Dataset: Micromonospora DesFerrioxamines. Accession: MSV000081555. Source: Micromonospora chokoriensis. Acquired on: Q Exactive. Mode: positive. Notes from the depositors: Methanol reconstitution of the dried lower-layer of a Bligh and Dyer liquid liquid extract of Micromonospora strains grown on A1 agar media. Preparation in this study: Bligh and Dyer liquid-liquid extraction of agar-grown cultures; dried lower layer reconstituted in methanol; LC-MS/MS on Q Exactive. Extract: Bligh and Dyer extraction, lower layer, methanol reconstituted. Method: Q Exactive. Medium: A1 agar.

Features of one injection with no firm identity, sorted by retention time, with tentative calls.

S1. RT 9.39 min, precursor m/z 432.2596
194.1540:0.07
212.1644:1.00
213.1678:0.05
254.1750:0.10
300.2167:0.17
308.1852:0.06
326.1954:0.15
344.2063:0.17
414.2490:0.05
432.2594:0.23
Tentative composition C22H34N5O4+. (p = 0.79).
Assigned peaks: 432.2594 C22H34N5O4+ precursor; 414.2490 C22H32N5O3+ (loss of H2O); 326.1954 C15H26N4O4+•; 308.1852 C17H26NO4+; 300.2167 C16H30NO4+; 254.1750 C14H24NO3+; 212.1644 C12H22NO2+; 194.1540 C12H20NO+

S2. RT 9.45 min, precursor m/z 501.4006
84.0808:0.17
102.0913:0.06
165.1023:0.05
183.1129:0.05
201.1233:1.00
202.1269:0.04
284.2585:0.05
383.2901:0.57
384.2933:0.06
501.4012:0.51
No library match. Tentative formulas, best first: C26H53N4O5+, score 0.80. Top candidate: [M+H]+ of C26H52N4O5. Under C26H53N4O5+: fragments: 383.2901 C21H39N2O4+, 284.2585 C17H34NO2+, 201.1233 C9H17N2O3+, 183.1129 C9H15N2O2+, 165.1023 C9H13N2O+, 102.0913 C5H12NO+, 84.0808 C5H10N+.

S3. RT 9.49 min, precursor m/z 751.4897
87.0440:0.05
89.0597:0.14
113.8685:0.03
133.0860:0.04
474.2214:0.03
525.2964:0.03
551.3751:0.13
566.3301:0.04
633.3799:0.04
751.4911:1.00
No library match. Formula: undetermined. Low-mass fragments fit 133.0860 C6H13O3+, 89.0597 C4H9O2+, 87.0440 C4H7O2+. Possible markers: 133.0860 (polyethylene glycol unit), 89.0597 (polyethylene glycol unit).

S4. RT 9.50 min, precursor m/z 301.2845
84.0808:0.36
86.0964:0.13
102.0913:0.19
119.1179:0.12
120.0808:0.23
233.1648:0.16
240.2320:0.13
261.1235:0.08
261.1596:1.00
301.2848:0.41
Ion C17H37N2O2+, likely [M+H]+ of C17H36N2O2; structure open. (p = 0.84).
Assigned peaks: 301.2848 C17H37N2O2+ precursor; 240.2320 C15H30NO+ (loss of C2H7NO); 120.0808 C8H10N+; 119.1179 C5H15N2O+; 102.0913 C5H12NO+; 86.0964 C5H12N+; 84.0808 C5H10N+

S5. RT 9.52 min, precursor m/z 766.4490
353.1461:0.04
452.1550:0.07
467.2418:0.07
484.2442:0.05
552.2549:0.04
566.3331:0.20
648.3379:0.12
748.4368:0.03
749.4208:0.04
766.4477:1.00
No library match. Formula: undetermined.

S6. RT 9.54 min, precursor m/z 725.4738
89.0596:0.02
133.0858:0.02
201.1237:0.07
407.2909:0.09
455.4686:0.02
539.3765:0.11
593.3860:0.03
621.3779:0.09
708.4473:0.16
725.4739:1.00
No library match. Tentative formulas, best first: C37H70N2NaO8S+, score 0.12. Losses from the precursor: NH3 to 708.4473. Low-mass fragments fit 133.0858 C6H13O3+, 89.0596 C4H9O2+.

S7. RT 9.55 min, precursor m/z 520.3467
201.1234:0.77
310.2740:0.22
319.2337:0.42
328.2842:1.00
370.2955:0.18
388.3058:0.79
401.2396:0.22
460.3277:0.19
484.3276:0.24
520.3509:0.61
Tentative composition C26H50NO9+. (p = 0.69).
Assigned peaks: 520.3509 C26H50NO9+ precursor; 484.3276 C26H46NO7+ (loss of 2 H2O); 460.3277 C24H46NO7+ (loss of C2H4O2); 401.2396 C20H35NO7+•; 388.3058 C21H42NO5+; 370.2955 C21H40NO4+; 328.2842 C19H38NO3+; 310.2740 C19H36NO2+

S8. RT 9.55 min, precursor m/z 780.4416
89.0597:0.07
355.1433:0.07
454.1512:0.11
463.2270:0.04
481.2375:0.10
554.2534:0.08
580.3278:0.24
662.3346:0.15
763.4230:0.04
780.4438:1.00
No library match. Formula: undetermined. Low-mass fragments fit 89.0597 C4H9O2+. Possible markers: 89.0597 (polyethylene glycol unit).

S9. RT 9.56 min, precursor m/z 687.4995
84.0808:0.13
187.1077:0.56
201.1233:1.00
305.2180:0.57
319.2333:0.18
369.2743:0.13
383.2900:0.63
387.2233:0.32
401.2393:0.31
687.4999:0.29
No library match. Formula: undetermined. Low-mass fragments fit 84.0808 C5H10N+.

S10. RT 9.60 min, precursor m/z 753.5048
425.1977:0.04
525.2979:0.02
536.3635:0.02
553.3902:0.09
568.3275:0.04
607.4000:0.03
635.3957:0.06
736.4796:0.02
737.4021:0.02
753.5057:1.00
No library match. Formula: undetermined. Losses from the precursor: NH3 to 736.4796.

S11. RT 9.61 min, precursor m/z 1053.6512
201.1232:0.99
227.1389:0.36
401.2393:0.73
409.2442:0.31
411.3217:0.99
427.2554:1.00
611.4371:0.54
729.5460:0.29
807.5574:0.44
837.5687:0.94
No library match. Formula: undetermined. Losses from the precursor: C12H20O10 to 729.5460.

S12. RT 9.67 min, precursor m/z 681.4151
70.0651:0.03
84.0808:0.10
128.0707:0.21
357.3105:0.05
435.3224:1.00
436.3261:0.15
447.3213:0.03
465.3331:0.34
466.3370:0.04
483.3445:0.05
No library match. Formula: undetermined. Low-mass fragments fit 128.0707 C6H10NO2+, 84.0808 C5H10N+.

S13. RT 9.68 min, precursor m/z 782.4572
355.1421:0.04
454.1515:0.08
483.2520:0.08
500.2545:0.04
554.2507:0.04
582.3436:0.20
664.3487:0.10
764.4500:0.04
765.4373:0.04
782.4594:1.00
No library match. Formula: undetermined.

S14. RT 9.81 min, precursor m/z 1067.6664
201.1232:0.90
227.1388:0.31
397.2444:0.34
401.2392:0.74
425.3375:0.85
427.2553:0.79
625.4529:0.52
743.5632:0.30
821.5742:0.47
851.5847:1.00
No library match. Formula: undetermined. Losses from the precursor: C12H20O10 to 743.5632.

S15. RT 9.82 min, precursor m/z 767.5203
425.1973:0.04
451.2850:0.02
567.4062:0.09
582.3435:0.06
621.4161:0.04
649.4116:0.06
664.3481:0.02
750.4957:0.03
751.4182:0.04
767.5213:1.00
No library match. Formula: undetermined. Losses from the precursor: NH3 to 750.4957.

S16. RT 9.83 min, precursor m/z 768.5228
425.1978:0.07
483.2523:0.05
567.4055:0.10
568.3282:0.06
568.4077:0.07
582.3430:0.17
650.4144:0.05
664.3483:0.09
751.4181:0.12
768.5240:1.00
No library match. Formula: undetermined.

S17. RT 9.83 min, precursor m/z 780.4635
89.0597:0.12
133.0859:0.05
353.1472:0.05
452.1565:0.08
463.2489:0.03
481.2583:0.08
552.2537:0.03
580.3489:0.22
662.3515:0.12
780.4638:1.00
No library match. Formula: undetermined. Low-mass fragments fit 133.0859 C6H13O3+, 89.0597 C4H9O2+. Possible markers: 133.0859 (polyethylene glycol unit), 89.0597 (polyethylene glycol unit).

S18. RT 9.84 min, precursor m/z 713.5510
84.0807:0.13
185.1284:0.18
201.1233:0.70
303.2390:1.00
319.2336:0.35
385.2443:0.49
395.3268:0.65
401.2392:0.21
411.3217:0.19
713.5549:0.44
Ion C37H73N6O7+, likely [M+H]+ of C37H72N6O7; structure open. Likely class: Fatty Acyls. (p = 0.86).
Assigned peaks: 713.5549 C37H73N6O7+ precursor; 411.3217 C23H43N2O4+; 401.2392 C18H33N4O6+; 395.3268 C23H43N2O3+; 385.2443 C18H33N4O5+; 319.2336 C14H31N4O4+; 303.2390 C14H31N4O3+; 201.1233 C9H17N2O3+; 185.1284 C9H17N2O2+; 84.0807 C5H10N+

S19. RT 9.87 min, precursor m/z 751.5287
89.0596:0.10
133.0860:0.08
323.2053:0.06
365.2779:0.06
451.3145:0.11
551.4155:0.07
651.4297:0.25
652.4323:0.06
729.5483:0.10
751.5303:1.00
Tentative composition C37H72N6NaO8+. This ion alone may not settle the call. (p = 0.52).
Assigned peaks: 751.5303 C37H72N6NaO8+ precursor; 651.4297 C32H60N4NaO8+; 451.3145 C23H44N2NaO5+; 365.2779 C19H38N2NaO3+

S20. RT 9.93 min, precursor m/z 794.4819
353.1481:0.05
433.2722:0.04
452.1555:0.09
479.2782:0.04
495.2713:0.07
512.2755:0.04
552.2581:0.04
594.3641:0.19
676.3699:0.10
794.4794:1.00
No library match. Formula: undetermined.

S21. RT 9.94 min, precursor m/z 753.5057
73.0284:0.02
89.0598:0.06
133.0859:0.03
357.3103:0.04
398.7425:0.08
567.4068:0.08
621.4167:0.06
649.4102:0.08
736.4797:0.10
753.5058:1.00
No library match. Formula: undetermined. Losses from the precursor: NH3 to 736.4797. Low-mass fragments fit 133.0859 C6H13O3+, 89.0598 C4H9O2+, 73.0284 C3H5O2+. Possible markers: 133.0859 (polyethylene glycol unit), 89.0598 (polyethylene glycol unit).

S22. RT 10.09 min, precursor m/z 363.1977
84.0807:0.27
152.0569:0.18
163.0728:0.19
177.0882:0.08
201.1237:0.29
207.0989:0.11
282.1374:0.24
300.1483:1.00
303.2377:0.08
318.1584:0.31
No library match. Formula: undetermined. Low-mass fragments fit 84.0807 C5H10N+. Possible markers: 84.0807 (lysine or pipecolate immonium).

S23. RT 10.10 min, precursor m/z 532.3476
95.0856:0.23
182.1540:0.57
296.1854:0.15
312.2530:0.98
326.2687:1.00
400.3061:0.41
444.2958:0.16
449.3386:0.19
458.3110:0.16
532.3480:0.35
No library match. Tentative formulas, best first: C27H50NO9+, score 0.89. Top candidate: [M+H]+ of C27H49NO9. Under C27H50NO9+: fragments: 458.3110 C24H44NO7+, 444.2958 C23H42NO7+, 400.3061 C22H42NO5+, 326.2687 C19H36NO3+, 312.2530 C18H34NO3+, 296.1854 C16H26NO4+, 182.1540 C11H20NO+, 95.0856 C7H11+. Losses from the precursor: C5H8O4 to 400.3061.

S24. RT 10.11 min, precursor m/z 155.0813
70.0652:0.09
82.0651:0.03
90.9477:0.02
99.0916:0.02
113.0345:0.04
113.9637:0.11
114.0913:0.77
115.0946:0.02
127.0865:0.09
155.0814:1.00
The ion is C7H11N2O2+.

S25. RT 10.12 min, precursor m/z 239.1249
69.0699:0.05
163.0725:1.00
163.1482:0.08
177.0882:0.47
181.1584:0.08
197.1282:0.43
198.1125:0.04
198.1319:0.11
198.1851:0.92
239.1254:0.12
Tentative composition C11H20NaO4+. This spectrum alone may not be enough to confirm it. (p = 0.57).
Assigned peaks: 239.1254 C11H20NaO4+ precursor; 177.0882 C9H14NaO2+ (loss of C2H6O2); 163.0725 C8H12NaO2+ (loss of C3H8O2); 69.0699 C5H9+

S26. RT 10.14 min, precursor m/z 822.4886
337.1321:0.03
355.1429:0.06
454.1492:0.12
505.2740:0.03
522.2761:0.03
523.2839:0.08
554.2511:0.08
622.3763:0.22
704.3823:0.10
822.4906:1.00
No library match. Formula: undetermined.

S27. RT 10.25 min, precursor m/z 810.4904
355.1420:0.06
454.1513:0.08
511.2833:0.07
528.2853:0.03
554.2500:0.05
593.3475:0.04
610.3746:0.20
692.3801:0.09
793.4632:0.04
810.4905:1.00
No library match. Formula: undetermined. Losses from the precursor: NH3 to 793.4632.

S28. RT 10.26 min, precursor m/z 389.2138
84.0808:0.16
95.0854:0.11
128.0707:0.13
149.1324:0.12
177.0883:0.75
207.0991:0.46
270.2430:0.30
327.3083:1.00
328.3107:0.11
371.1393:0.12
The ion is C15H29N6O6+. This scan alone may not settle the call.

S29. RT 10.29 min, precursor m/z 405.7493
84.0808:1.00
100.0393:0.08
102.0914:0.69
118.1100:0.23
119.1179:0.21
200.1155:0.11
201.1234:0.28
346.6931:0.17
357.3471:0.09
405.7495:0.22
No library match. Formula: undetermined. Low-mass fragments fit 119.1179 C5H15N2O+, 102.0914 C5H12NO+, 100.0393 C4H6NO2+, 84.0808 C5H10N+. Possible markers: 84.0808 (lysine or pipecolate immonium).

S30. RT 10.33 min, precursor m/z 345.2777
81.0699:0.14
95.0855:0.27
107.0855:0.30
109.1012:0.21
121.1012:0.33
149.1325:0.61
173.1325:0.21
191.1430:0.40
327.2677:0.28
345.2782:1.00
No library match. Formula: undetermined. Losses from the precursor: H2O to 327.2677. Low-mass fragments fit 173.1325 C13H17+, 149.1325 C11H17+, 121.1012 C9H13+, 109.1012 C8H13+, 107.0855 C8H11+, 95.0855 C7H11+, 81.0699 C6H9+.
